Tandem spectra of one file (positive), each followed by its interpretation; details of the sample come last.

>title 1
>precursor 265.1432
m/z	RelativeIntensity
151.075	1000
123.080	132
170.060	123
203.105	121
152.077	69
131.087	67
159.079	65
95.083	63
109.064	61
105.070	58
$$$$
[M+H]+ of C15H20O4; best candidate, uncertain: Gamma-CEHC, Cc1c(O)cc2c(c1C)OC(C)(CCC(=O)O)CC2. Confidence 0.57. Elutes at 227 s.
Possible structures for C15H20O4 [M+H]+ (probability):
0.57 Gamma-CEHC, Cc1c(O)cc2c(c1C)OC(C)(CCC(=O)O)CC2
0.05 Cc1cc2c(c(C)c1O)CC(CC(=O)O)C(C)(C)O2
0.04 Cc1cc2c(c(C)c1O)CCC(C)(CCC(=O)O)O2
0.03 Cc1cc(O)c(C)c2c1OC(C)(CCC(=O)O)CC2
0.31 other
Annotated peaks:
105.070 C8H9+
109.064 C7H9O+
123.080 C8H11O+
151.075 C9H11O2+
159.079 C11H11O+
203.105 C13H15O2+ (C2H6O2 lost)

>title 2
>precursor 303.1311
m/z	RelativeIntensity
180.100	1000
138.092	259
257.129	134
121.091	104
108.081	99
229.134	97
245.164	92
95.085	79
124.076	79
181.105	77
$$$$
Ion formula probably C16H19N2O4+. Confidence 0.85. Elutes at 220 s.
Annotated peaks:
95.085 C7H11+
108.081 C7H10N+
124.076 C7H10NO+
138.092 C8H12NO+
180.100 C10H14NO2+
229.134 C14H17N2O+ (C2H2O3 lost)
257.129 C15H17N2O2+ (CH2O2 lost)

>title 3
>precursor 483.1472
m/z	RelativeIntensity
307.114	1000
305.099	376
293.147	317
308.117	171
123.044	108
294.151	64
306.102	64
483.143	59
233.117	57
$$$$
Ion formula probably C20H28NaO12+. Confidence 0.70. Elutes at 211 s.
Annotated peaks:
123.044 C7H7O2+
233.117 C14H17O3+
293.147 C18H22NaO2+
307.114 C14H20NaO6+
483.143 C20H28NaO12+ precursor

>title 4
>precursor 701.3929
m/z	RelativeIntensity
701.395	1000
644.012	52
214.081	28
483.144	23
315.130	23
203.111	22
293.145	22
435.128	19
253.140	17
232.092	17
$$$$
The ion is C30H62NaO16+. This ion alone may not settle the call. Elutes at 213 s.

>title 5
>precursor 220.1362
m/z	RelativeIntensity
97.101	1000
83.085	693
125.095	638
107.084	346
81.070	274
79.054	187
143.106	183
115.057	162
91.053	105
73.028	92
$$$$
Ion formula probably C10H22NO2S+. The call may need more than this one scan. Confidence 0.79. Elutes at 214 s.
Annotated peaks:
73.028 C3H5O2+
79.054 C6H7+
81.070 C6H9+
83.085 C6H11+
91.053 C7H7+
97.101 C7H13+
107.084 C8H11+
115.057 C6H11S+
125.095 C8H13O+ (C2H9NOS lost)
143.106 C8H15O2+ (C2H7NS lost)

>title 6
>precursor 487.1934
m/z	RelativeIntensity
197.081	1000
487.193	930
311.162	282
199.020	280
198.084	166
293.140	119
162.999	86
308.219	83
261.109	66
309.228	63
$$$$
[M+Na]+ of C24H32O9; a weak lead is 16-Glucuronide-estriol, CC12CCC3c4ccc(O)cc4CCC3C1CC(OC1OC(C(=O)O)C(O)C(O)C1O)C2O or something close to it. Confidence 0.56. Elutes at 217 s.
Possible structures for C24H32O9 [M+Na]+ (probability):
0.56 16-Glucuronide-estriol, CC12CCC3c4ccc(O)cc4CCC3C1CC(OC1OC(C(=O)O)C(O)C(O)C1O)C2O
0.44 other
Annotated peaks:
162.999 C6H4NaO4+
197.081 C10H13O4+
199.020 C6H8NaO6+
261.109 C13H18NaO4+
293.140 C16H21O5+
487.193 C24H32NaO9+ precursor

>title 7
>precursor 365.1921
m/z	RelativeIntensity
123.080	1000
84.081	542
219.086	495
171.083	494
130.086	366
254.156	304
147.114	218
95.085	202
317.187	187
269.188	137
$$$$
Likely formula C16H32N2O3S2 ([M+H]+, ion C16H33N2O3S2+). Class: Carboxylic acids and derivatives. Confidence 0.76. Elutes at 229 s.
Possible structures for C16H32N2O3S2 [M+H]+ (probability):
0.18 CSCCC(CCCCC(=O)NCCCCC(N)C(=O)O)SC (in silico)
0.82 other
Annotated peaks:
84.081 C5H10N+
95.085 C7H11+
123.080 C8H11O+
130.086 C6H12NO2+
171.083 C9H15OS+
219.086 C10H19OS2+
254.156 C14H24NOS+
317.187 C15H29N2O3S+ (CH4S lost)

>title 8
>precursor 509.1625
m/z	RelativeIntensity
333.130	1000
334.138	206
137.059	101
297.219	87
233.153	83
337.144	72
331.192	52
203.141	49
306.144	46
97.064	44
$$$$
Ion formula probably C22H30NaO12+. Confidence 0.67. Elutes at 219 s.
Annotated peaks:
97.064 C6H9O+
137.059 C8H9O2+
233.153 C15H21O2+
333.130 C16H22NaO6+

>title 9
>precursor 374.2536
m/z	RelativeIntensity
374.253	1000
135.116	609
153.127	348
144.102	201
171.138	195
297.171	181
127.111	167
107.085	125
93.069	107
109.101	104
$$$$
Likely formula C19H35NO6 ([M+H]+, ion C19H36NO6+). Confidence 0.81. Elutes at 225 s.
Possible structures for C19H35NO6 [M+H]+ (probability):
0.12 CCCCCC(O)C1CCC(CC(=O)OC(CC(=O)[O-])C[N+](C)(C)C)O1 (in silico)
0.88 other
Annotated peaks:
93.069 C7H9+
107.085 C8H11+
109.101 C8H13+
127.111 C8H15O+
135.116 C10H15+
144.102 C7H14NO2+
153.127 C10H17O+
171.138 C10H19O2+
297.171 C16H25O5+ (C3H11NO lost)
374.253 C19H36NO6+ precursor

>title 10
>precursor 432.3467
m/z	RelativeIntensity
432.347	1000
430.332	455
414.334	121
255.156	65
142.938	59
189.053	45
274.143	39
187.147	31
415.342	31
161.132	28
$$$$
The ion is C27H46NO3+. Elutes at 210 s.

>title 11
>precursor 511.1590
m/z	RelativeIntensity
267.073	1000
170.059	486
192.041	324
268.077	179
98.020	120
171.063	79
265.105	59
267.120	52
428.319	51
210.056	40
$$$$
Ion formula probably C26H24N4NaO6+. Confidence 0.81. Elutes at 205 s.
Annotated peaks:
98.020 C2H5NNaO2+
170.059 C11H8NO+

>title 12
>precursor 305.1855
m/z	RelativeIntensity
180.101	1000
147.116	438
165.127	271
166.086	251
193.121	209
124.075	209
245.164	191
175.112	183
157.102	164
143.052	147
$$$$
The ion is C17H25N2O3+. This scan alone may not settle the call. Confidence 0.96. Elutes at 221 s.
Annotated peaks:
124.075 C7H10NO+
147.116 C11H15+
157.102 C12H13+
165.127 C11H17O+
166.086 C9H12NO2+
175.112 C12H15O+
180.101 C10H14NO2+
193.121 C12H17O2+
245.164 C15H21N2O+ (C2H4O2 lost)

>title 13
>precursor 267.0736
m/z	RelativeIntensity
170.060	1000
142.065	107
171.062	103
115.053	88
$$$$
Ion formula probably C13H12N2NaO3+. Confidence 0.78. Elutes at 205 s.
Possible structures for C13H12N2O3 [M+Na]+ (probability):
0.15 2-[3-(1H-indol-2-yl)prop-2-enoylamino]acetic acid, O=C(O)CNC(=O)C=Cc1cc2ccccc2[nH]1
0.05 Indolyl-3-acryloylglycine, O=C(O)CNC(=O)C=Cc1c[nH]c2ccccc12
0.80 other
Annotated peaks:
115.053 C9H7+
142.065 C10H8N+
170.060 C11H8NO+ (C2H4NNaO2 lost)

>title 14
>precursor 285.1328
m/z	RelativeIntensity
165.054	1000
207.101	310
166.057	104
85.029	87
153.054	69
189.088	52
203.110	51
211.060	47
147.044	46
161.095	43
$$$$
[M+H]+ of C14H20O6; best candidate, uncertain: Cc1c(CCCC(C)O)oc(CCC(=O)O)c1C(=O)O. Confidence 0.57. Elutes at 211 s.
Possible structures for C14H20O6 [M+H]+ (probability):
0.57 Cc1c(CCCC(C)O)oc(CCC(=O)O)c1C(=O)O
0.43 other
Annotated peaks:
85.029 C4H5O2+
147.044 C9H7O2+
153.054 C8H9O3+
161.095 C11H13O+
165.054 C9H9O3+
207.101 C12H15O3+ (C2H6O3 lost)
211.060 C10H11O5+ (C4H10O lost)

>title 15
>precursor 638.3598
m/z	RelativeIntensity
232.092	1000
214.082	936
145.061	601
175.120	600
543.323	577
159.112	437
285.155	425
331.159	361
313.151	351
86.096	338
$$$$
Small ions: 86.096 C5H12N+. Possible markers: 86.096 (leucine or isoleucine immonium). Elutes at 214 s.

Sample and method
Species: Homo sapiens
Instrument: maXis
Clinical group: pregnant
Material: urine
Method: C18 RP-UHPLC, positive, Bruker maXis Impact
Treatment: after probiotic supplement
Data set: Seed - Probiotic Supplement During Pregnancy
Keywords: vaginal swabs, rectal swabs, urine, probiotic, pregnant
